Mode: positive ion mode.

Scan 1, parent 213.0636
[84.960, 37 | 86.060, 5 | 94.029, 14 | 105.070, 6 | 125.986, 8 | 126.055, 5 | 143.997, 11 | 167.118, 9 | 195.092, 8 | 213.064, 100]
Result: Small ions: 105.070 C8H9+, 94.029 C5H4NO+, 86.060 C4H8NO+. Retention 160 s.

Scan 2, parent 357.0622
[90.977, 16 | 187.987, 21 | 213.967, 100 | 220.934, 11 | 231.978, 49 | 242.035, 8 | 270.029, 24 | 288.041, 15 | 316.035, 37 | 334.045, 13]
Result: Reads as inorganic or metal-containing ion. Retention 138 s.

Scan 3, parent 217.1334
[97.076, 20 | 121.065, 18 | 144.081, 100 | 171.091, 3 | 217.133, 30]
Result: Composition C13H17N2O+; not identified further. This scan alone may not settle the call. Retention 158 s.
Fragment ions: m/z 217.133 precursor | m/z 144.081 C10H10N+ | m/z 121.065 C8H9O+ | m/z 97.076 C5H9N2+

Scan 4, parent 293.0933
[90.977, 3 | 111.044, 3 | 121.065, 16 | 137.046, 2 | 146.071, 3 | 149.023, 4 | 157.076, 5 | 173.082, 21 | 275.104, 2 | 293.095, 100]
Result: Small ions: 157.076 C10H9N2+, 121.065 C8H9O+, 111.044 C6H7O2+. Retention 167 s.

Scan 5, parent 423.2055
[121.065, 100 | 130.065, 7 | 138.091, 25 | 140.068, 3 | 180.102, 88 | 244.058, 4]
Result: Small ions: 138.091 C8H12NO+, 130.065 C9H8N+, 121.065 C8H9O+. Retention 178 s.

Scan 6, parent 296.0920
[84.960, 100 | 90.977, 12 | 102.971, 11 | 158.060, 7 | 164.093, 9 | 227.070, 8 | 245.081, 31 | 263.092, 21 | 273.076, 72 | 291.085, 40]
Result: Small ions: 164.093 C7H10N5+. Retention 139 s.

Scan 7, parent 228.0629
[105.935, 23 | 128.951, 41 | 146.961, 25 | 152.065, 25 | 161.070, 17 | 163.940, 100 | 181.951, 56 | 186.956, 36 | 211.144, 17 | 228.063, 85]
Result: Not annotated. Retention 211 s.

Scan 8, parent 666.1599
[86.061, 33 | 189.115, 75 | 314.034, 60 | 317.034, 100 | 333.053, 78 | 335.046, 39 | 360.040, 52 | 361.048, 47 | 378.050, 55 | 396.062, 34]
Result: Small ions: 86.061 C4H8NO+. Retention 196 s.

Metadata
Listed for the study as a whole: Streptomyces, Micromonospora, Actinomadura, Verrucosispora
Instrument: Q Exactive
Method: Q Exactive, C18, positive mode
Extract: ethyl acetate
Time: 7 days
Strain: PTE-039
Material: bacterial culture crude extract
Medium: medium A1
Title: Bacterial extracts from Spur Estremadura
